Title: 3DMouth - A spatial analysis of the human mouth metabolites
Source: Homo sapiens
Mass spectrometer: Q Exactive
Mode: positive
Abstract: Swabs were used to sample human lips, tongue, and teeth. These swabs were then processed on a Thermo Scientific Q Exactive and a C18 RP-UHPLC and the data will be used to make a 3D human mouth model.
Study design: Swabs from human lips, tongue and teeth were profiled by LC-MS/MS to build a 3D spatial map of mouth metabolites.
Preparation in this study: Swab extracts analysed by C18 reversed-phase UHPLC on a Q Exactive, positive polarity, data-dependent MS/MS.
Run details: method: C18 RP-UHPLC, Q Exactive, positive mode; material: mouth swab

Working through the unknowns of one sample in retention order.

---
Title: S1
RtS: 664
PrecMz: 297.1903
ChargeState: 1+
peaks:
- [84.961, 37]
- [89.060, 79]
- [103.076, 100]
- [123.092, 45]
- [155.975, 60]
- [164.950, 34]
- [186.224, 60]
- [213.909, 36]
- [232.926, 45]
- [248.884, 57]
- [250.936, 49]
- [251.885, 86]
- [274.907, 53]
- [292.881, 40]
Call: Tentative composition C13H29O7+. Some main peaks are unassigned, so the spectrum may be mixed.

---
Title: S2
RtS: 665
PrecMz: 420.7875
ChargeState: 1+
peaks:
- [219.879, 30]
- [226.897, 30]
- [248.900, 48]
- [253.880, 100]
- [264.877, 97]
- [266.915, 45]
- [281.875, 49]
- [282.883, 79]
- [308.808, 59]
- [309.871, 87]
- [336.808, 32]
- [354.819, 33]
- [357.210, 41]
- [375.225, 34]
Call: Reads as inorganic or metal-containing ion.

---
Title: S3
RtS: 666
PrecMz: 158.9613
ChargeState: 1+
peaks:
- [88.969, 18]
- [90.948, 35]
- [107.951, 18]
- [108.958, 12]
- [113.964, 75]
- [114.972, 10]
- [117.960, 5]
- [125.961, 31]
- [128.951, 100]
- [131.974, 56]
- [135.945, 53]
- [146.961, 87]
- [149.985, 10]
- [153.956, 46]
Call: Reads as inorganic or metal-containing ion.
